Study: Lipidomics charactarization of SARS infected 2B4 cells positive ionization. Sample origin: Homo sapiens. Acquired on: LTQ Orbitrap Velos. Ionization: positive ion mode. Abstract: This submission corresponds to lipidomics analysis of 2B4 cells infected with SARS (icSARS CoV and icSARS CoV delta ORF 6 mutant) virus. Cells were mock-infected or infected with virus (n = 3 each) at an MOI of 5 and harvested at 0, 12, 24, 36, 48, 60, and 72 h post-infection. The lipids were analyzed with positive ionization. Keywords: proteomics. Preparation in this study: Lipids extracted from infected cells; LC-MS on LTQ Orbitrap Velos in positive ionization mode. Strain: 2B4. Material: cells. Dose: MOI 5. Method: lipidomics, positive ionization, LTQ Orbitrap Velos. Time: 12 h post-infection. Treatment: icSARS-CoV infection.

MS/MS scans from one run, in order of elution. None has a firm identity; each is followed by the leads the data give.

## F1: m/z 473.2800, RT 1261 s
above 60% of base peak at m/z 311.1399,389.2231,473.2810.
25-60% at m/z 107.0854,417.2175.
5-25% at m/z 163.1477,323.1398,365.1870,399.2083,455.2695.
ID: Formula candidates: C28H42O4P+ 0.49; C30H37N2O3+ 0.17. Mass differences fit H2O to 455.2695, C4H8 to 417.2175. Fragments with one fitting formula: 163.1477 C12H19+, 107.0854 C8H11+.

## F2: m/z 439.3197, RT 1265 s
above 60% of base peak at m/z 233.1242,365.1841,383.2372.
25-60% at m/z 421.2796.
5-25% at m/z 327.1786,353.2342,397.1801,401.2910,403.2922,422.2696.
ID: Ion formula C29H43O3+; adduct and structure open. This scan alone may not settle the call. Much of the strong signal is not assigned to this ion.

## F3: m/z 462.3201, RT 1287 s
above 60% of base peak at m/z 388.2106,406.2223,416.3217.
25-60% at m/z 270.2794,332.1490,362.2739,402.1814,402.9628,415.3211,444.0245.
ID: Tentative composition C27H44NO5+. This scan alone may not settle the call.

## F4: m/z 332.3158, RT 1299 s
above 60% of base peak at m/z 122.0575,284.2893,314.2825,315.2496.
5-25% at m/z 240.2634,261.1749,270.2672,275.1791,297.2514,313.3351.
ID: Tentative composition C19H42NO3+. This scan alone may not settle the call.

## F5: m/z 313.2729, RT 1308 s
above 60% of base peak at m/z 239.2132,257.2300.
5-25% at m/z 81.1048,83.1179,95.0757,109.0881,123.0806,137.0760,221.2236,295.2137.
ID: Tentative composition C19H37O3+. This scan alone may not settle the call. Much of the strong signal is not assigned to this ion.

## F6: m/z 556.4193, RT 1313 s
above 60% of base peak at m/z 297.1692 [C16H25O5+].
25-60% at m/z 197.0805 [C10H13O4+],270.2785 [C17H36NO+],556.4179 [C31H58NO7+ precursor].
5-25% at m/z 104.0704 [C4H10NO2+],115.0752 [C6H11O2+],169.0857 [C9H13O3+],181.0857 [C10H13O3+],241.1065 [C12H17O5+],374.2162 [C18H32NO7+].
ID: Tentative composition C31H58NO7+. Estimated probability 0.64.

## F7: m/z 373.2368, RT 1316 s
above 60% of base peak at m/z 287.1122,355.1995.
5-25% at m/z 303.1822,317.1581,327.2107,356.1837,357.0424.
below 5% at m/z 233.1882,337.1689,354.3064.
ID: Ion formula C23H33O4+; adduct and structure open. This scan alone may not settle the call. Much of the strong signal is not assigned to this ion.

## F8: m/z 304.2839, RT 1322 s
above 60% of base peak at m/z 304.2830 [C17H38NO3+ precursor].
25-60% at m/z 256.2629 [C16H34NO+ loss of CH4O2].
5-25% at m/z 122.0809 [C4H12NO3+].
below 5% at m/z 91.0542 [C7H7+],118.0860 [C5H12NO2+],212.2368 [C14H30N+ loss of C3H8O3],242.2470,286.2737 [C17H36NO2+ loss of H2O].
ID: Tentatively N,N-bis(2-hydroxyethyl)tridecan-1-amine oxide, CCCCCCCCCCCCC[N+]([O-])(CCO)CCO or a related isomer (C17H37NO3, [M+H]+). Estimated probability 0.52.
Chance of each structure for C17H37NO3 [M+H]+: N,N-bis(2-hydroxyethyl)tridecan-1-amine oxide, CCCCCCCCCCCCC[N+]([O-])(CCO)CCO 0.39; not listed 0.61

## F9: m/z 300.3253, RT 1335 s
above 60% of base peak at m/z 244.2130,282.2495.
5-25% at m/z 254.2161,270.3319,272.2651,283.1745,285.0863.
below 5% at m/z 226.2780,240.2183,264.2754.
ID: Ion formula C19H42NO+; adduct and structure open. This scan alone may not settle the call. Much of the strong signal is not assigned to this ion.

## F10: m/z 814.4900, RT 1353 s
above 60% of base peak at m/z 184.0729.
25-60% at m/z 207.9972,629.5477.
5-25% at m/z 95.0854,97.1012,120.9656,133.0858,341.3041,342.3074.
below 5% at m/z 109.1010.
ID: Fragments with one fitting formula: 97.1012 C7H13+, 95.0854 C7H11+.

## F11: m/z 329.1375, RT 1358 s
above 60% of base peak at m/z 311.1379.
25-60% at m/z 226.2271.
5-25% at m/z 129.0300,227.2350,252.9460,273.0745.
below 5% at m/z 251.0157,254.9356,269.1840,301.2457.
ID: Tentative composition C19H21O5+. This scan alone may not settle the call. Much of the strong signal is not assigned to this ion.

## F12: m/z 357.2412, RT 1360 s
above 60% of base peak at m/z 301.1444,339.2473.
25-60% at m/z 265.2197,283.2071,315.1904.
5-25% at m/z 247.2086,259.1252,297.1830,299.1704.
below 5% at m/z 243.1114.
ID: Ion formula C23H33O3+; adduct and structure open. This scan alone may not settle the call. Much of the strong signal is not assigned to this ion.

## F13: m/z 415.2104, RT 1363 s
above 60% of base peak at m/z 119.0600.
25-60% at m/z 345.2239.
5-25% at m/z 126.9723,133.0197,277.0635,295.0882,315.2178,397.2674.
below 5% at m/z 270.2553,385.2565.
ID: Tentative composition C24H31O6+. This scan alone may not settle the call. Much of the strong signal is not assigned to this ion.

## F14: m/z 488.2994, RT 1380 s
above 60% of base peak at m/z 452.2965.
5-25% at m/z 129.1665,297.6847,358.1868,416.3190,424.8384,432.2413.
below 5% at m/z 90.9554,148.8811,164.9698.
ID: Tentative composition C28H42NO6+. This scan alone may not settle the call.

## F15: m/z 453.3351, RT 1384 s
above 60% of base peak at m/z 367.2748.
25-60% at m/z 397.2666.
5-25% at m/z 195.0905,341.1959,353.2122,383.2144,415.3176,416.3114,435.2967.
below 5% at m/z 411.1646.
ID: Tentative composition C30H45O3+. This scan alone may not settle the call. Much of the strong signal is not assigned to this ion.

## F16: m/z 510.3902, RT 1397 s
above 60% of base peak at m/z 493.3616 [C26H54O6P+ loss of NH3].
25-60% at m/z 104.0619,255.1871,492.3564.
5-25% at m/z 254.2005,267.1238,270.2055 [C15H28NO3+],451.3086,454.2634,482.3459.
ID: Ion formula C26H57NO6P+; adduct and structure open. This scan alone may not settle the call. Estimated probability 0.91.

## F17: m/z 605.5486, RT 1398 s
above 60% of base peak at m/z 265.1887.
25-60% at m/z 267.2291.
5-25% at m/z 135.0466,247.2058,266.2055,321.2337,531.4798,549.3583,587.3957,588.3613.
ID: Tentative composition C39H73O4+.

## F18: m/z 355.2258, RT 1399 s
above 60% of base peak at m/z 355.2261 [C23H31O3+ precursor].
5-25% at m/z 285.0092,299.1636 [C19H23O3+ loss of C4H8].
below 5% at m/z 91.0574,95.0855,268.9779,299.2006 [C20H27O2+ loss of C3H4O],327.2304 [C22H31O2+ loss of CO],337.2502,340.1987.
ID: Tentative composition C23H31O3+. Estimated probability 0.66.
Chance of each structure for C23H30O3 [M+H]+: 3-tert-butyl-6-hexyl-5,9-dimethylfuro[3,2-g]chromen-7-one, CCCCCCc1c(C)c2cc3c(C(C)(C)C)coc3c(C)c2oc1=O 0.15; 3-tert-butyl-8-hexyl-4,9-dimethylfuro[2,3-f]chromen-7-one, CCCCCCc1c(C)c2c(cc(C)c3c(C(C)(C)C)coc32)oc1=O 0.09; not listed 0.76

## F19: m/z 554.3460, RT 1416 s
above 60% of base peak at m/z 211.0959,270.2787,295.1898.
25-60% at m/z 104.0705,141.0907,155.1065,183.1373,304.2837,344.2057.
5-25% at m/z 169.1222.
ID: Formula candidates: C33H48NO6+ 0.37; C26H53NO9P+ 0.08. Fragments with one fitting formula: 104.0705 C4H10NO2+.

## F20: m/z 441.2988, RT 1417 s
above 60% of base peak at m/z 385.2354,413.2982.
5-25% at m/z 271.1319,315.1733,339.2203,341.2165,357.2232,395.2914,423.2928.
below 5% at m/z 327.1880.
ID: Tentative composition C28H41O4+.

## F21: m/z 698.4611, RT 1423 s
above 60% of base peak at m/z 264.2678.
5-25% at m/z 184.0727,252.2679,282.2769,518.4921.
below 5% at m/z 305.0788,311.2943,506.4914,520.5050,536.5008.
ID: Formula candidates: C38H68NO8S+ 0.14.

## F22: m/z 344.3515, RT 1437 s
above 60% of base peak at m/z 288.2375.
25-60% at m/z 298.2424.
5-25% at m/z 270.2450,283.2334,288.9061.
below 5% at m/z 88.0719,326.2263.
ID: Tentative composition C21H46NO2+. This scan alone may not settle the call. Much of the strong signal is not assigned to this ion.

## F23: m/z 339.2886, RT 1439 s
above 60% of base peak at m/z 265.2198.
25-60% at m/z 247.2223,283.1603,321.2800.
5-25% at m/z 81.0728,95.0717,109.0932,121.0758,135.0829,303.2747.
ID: Tentative composition C21H39O3+. Much of the strong signal is not assigned to this ion.

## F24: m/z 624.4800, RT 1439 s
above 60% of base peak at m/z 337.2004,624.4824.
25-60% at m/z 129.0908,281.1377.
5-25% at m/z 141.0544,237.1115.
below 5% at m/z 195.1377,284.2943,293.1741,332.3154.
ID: Formula candidates: C36H66NO7+ 0.42.

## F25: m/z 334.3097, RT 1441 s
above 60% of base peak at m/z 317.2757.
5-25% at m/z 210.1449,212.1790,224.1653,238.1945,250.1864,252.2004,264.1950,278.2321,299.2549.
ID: Ion formula C22H40NO+; adduct and structure open. This scan alone may not settle the call. Much of the strong signal is not assigned to this ion.

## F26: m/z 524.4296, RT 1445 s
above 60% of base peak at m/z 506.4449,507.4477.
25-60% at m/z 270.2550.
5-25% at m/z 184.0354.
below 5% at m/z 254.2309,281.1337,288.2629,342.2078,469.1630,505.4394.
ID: Tentative composition C31H58NO5+. This scan alone may not settle the call.

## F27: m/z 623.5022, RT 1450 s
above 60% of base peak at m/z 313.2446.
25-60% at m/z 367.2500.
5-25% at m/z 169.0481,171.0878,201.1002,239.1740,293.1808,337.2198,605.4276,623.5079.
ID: Ion formula C41H67O4+; adduct and structure open. This scan alone may not settle the call. Much of the strong signal is not assigned to this ion.

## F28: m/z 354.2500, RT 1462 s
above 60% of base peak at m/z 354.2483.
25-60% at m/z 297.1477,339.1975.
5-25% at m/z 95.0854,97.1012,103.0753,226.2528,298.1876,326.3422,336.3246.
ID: Mass differences fit C4H8 to 298.1876. Fragments with one fitting formula: 97.1012 C7H13+, 95.0854 C7H11+.

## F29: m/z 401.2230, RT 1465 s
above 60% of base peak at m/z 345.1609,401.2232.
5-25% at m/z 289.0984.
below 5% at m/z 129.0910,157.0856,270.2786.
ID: Formula candidates: C24H34O3P+ 0.18; C14H33N4O9+ 0.10. Mass differences fit C4H8 to 345.1609.

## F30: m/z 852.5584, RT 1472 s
above 60% of base peak at m/z 184.0730 [C5H15NO4P+].
25-60% at m/z 286.9899.
5-25% at m/z 95.0857 [C7H11+],115.0757 [C6H11O2+],653.5490 [C36H78O7P+].
below 5% at m/z 133.1228,262.1580,279.8833,515.9753,695.4469 [C35H68O11P+].
ID: Tentative composition C43H83NO13P+. This scan alone may not settle the call. Estimated probability 0.67.
